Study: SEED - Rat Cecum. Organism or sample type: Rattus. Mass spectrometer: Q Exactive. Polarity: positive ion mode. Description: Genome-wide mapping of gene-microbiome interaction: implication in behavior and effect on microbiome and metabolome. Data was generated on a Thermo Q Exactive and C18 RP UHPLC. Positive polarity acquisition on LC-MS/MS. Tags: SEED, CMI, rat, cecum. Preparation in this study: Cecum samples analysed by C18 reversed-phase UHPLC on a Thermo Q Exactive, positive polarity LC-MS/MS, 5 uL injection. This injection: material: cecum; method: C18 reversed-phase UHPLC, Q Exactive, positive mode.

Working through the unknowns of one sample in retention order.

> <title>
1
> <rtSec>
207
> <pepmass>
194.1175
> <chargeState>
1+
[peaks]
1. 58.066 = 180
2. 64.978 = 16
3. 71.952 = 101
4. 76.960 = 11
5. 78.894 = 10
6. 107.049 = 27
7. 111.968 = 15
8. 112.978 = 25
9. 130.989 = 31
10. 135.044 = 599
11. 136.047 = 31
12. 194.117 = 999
Ion C11H16NO2+, likely [M]+ of C11H16NO2; structure open. (p = 0.80).
Annotated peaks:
194.117: precursor
135.044: C8H7O2+ (loss of C3H9N)
107.049: C7H7O+ (loss of C4H9NO)
58.066: C3H8N+
Structure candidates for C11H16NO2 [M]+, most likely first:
48% (4-carboxyphenyl)methyl-trimethylazanium, C[N+](C)(C)Cc1ccc(C(=O)O)cc1
3% (3-carboxyphenyl)methyl-trimethylazanium, C[N+](C)(C)Cc1cccc(C(=O)O)c1
49% something else

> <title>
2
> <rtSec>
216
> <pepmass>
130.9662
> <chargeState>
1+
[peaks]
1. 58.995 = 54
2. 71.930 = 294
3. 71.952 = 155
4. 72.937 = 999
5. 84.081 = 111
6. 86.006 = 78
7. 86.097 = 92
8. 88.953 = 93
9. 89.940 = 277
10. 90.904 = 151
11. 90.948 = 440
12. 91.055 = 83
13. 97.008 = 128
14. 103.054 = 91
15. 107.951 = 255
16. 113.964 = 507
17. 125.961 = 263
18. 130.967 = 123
Reads as inorganic or metal-containing ion. (p = 0.80)

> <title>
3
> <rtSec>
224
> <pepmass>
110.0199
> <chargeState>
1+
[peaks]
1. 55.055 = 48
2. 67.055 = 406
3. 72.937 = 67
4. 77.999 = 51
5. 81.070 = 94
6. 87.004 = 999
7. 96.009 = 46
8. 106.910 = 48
Likely magnesium adduct ion: MgC2H4N3O+. This scan alone may not settle the call. (p = 0.90)

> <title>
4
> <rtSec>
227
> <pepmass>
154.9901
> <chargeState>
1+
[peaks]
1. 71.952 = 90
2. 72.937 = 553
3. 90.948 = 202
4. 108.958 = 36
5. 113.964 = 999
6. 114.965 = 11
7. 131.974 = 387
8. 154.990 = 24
Reads as inorganic or metal-containing ion. (p = 0.80)

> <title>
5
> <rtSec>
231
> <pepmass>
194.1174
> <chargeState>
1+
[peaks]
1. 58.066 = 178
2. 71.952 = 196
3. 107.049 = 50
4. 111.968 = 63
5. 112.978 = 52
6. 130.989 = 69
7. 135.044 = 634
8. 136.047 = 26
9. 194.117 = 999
Ion C11H16NO2+, likely [M]+ of C11H16NO2; structure open. (p = 0.81).
Annotated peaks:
194.117: precursor
135.044: C8H7O2+ (loss of C3H9N)
107.049: C7H7O+ (loss of C4H9NO)
58.066: C3H8N+
Structure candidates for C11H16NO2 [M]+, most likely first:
48% (4-carboxyphenyl)methyl-trimethylazanium, C[N+](C)(C)Cc1ccc(C(=O)O)cc1
3% (3-carboxyphenyl)methyl-trimethylazanium, C[N+](C)(C)Cc1cccc(C(=O)O)c1
49% something else

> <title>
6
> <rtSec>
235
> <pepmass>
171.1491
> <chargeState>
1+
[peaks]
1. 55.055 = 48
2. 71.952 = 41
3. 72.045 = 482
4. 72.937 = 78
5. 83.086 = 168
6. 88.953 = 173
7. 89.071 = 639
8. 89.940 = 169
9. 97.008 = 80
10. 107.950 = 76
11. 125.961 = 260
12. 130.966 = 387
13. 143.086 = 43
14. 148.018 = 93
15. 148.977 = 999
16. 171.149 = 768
Tentative composition C9H19N2O+.

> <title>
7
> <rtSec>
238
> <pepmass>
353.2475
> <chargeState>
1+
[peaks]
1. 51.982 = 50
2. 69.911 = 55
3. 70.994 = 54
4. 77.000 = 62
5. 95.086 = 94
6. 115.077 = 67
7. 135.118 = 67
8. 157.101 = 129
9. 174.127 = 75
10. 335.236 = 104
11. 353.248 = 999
Tentative composition C24H33O2+. (p = 0.85).
Annotated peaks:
353.248: precursor
335.236: C24H31O+ (loss of H2O)
157.101: C12H13+
135.118: C10H15+
95.086: C7H11+
Structure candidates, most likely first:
12% C=C1CC2(C)C(CCC23OCCCC3=C)C2CCC3=CC(=O)CCC3C12 as [M+H]+
10% C=C1CC2(CC)C(CCC23OCCC3=C)C2CCC3=CC(=O)CCC3C12 as [M+H]+
9% 3-oxochola-4,6-dien-24-oate, CC(CCC(=O)O)C1CCC2C3C=CC4=CC(=O)CCC4(C)C3CCC12C as [M+H-H2O]+
69% something else

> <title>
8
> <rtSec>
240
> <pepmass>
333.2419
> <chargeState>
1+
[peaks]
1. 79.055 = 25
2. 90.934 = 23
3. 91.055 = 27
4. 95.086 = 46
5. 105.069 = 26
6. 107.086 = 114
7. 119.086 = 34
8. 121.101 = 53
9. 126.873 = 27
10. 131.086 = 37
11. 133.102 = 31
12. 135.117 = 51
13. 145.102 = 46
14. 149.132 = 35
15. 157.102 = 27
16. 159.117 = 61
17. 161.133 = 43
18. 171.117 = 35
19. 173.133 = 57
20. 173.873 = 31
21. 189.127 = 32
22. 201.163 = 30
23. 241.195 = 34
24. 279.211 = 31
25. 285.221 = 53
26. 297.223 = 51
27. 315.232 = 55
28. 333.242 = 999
Ion C21H33O3+, likely [M+H]+ of C21H32O3; structure open. (p = 0.84).
Annotated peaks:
333.242: precursor
315.232: C21H31O2+ (loss of H2O)
285.221: C20H29O+ (loss of CH4O2)
279.211: C21H27+ (loss of 3 H2O)
241.195: C18H25+ (loss of C3H8O3)
201.163: C15H21+
189.127: C13H17O+
173.133: C13H17+
171.117: C13H15+
161.133: C12H17+
159.117: C12H15+
157.102: C12H13+
149.132: C11H17+
145.102: C11H13+
135.117: C10H15+
133.102: C10H13+
131.086: C10H11+
121.101: C9H13+
119.086: C9H11+
107.086: C8H11+
105.069: C8H9+
95.086: C7H11+
91.055: C7H7+
79.055: C6H7+
Structure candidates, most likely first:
41% 5beta-dihydrodeoxycorticosterone, CC12CCC(=O)CC1CCC1C2CCC2(C)C(C(=O)CO)CCC12 as [M+H]+
12% Alfaxalone, CC(=O)C1CCC2C3CCC4CC(O)CCC4(C)C3C(=O)CC12C as [M+H]+
8% CC1CCC2C(C1)C(=O)CC1C2CCC2(C)C(C(=O)CO)CCC12 as [M+H]+
6% CC12CC(C=O)C(=O)CC1CCC1C2CCC2(C)C1CCC2(C)O as [M+H]+
6% Tetrahydrodeoxycortisol, CC12CCC(O)CC1CCC1C2CCC2(C)C1CCC2(O)C(=O)CO as [M+H-H2O]+
27% something else

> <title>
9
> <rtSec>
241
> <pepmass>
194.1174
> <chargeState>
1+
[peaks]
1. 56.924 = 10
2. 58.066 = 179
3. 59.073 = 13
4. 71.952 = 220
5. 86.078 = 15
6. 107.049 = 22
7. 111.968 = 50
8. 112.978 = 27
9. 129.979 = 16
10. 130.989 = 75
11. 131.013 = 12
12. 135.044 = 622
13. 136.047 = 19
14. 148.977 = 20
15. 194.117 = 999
Ion C11H16NO2+, likely [M]+ of C11H16NO2; structure open. (p = 0.81).
Annotated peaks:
194.117: precursor
135.044: C8H7O2+ (loss of C3H9N)
58.066: C3H8N+
Structure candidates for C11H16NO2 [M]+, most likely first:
48% (4-carboxyphenyl)methyl-trimethylazanium, C[N+](C)(C)Cc1ccc(C(=O)O)cc1
3% (3-carboxyphenyl)methyl-trimethylazanium, C[N+](C)(C)Cc1cccc(C(=O)O)c1
49% something else

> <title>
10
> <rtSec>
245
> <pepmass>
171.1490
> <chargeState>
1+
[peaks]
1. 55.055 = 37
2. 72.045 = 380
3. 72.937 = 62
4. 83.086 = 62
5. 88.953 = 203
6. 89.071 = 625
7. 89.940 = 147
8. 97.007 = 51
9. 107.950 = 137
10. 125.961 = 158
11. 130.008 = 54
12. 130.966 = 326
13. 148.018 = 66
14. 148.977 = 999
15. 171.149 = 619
Tentative composition C9H19N2O+.

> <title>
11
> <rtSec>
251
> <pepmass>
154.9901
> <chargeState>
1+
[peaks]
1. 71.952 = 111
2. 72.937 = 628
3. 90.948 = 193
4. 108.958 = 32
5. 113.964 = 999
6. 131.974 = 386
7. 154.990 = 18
Reads as inorganic or metal-containing ion. (p = 0.80)

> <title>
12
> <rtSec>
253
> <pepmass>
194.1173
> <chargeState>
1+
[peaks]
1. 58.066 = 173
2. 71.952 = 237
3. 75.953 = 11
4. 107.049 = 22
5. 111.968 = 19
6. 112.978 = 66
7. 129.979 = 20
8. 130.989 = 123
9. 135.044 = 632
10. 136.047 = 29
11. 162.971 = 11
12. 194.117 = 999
Ion C11H16NO2+, likely [M]+ of C11H16NO2; structure open. (p = 0.81).
Annotated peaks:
194.117: precursor
135.044: C8H7O2+ (loss of C3H9N)
58.066: C3H8N+
Structure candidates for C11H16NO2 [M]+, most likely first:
48% (4-carboxyphenyl)methyl-trimethylazanium, C[N+](C)(C)Cc1ccc(C(=O)O)cc1
3% (3-carboxyphenyl)methyl-trimethylazanium, C[N+](C)(C)Cc1cccc(C(=O)O)c1
49% something else

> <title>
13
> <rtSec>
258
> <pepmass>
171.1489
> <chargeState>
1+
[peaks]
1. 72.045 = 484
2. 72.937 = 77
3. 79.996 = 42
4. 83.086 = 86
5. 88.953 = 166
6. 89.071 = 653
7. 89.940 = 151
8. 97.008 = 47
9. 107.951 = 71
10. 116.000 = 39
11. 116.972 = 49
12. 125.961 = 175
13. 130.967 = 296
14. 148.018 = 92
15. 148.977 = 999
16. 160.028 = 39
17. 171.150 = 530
Tentative composition C9H19N2O+.

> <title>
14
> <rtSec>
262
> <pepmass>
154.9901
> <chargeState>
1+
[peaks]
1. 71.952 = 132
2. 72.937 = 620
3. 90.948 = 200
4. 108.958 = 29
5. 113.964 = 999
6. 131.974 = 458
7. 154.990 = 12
Reads as inorganic or metal-containing ion. (p = 0.80)

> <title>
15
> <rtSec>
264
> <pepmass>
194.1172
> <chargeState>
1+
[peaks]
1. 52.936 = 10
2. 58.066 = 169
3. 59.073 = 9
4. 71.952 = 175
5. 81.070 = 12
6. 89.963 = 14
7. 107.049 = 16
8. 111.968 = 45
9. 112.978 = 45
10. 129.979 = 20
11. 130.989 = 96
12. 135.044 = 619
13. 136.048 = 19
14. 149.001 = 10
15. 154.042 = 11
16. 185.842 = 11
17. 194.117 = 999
Ion C11H16NO2+, likely [M]+ of C11H16NO2; structure open. (p = 0.81).
Annotated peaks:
194.117: precursor
135.044: C8H7O2+ (loss of C3H9N)
58.066: C3H8N+
Structure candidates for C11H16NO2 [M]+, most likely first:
48% (4-carboxyphenyl)methyl-trimethylazanium, C[N+](C)(C)Cc1ccc(C(=O)O)cc1
3% (3-carboxyphenyl)methyl-trimethylazanium, C[N+](C)(C)Cc1cccc(C(=O)O)c1
49% something else

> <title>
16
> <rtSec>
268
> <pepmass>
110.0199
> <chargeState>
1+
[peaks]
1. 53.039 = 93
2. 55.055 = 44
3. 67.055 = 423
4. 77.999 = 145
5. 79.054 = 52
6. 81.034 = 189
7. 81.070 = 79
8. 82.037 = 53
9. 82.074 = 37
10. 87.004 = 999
Likely magnesium adduct ion: MgC2H4N3O+. This scan alone may not settle the call. (p = 0.90)

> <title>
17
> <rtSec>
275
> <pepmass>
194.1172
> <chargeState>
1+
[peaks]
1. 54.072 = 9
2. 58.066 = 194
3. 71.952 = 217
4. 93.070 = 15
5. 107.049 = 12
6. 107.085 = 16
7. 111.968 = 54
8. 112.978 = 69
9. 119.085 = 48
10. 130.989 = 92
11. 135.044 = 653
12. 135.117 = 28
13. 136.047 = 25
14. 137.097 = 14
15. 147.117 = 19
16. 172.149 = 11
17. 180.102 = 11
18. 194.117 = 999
Ion C11H16NO2+, likely [M]+ of C11H16NO2; structure open. (p = 0.80).
Annotated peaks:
194.117: precursor
135.117: C10H15+ (loss of CHNO2)
135.044: C8H7O2+ (loss of C3H9N)
119.085: C9H11+ (loss of C2H5NO2)
58.066: C3H8N+
Structure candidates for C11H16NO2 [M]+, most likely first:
48% (4-carboxyphenyl)methyl-trimethylazanium, C[N+](C)(C)Cc1ccc(C(=O)O)cc1
3% (3-carboxyphenyl)methyl-trimethylazanium, C[N+](C)(C)Cc1cccc(C(=O)O)c1
49% something else

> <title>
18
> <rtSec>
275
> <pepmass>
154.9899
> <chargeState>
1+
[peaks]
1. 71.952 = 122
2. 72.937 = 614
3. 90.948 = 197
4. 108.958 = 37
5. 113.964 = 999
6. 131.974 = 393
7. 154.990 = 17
Reads as inorganic or metal-containing ion. (p = 0.80)

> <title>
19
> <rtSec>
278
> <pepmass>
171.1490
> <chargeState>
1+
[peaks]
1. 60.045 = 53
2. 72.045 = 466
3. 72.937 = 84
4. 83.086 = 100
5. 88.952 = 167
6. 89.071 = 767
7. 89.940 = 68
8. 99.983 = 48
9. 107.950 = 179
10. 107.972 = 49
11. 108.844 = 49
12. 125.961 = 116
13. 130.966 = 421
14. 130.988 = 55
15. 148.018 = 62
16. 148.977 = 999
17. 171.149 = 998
Tentative composition C9H19N2O+.
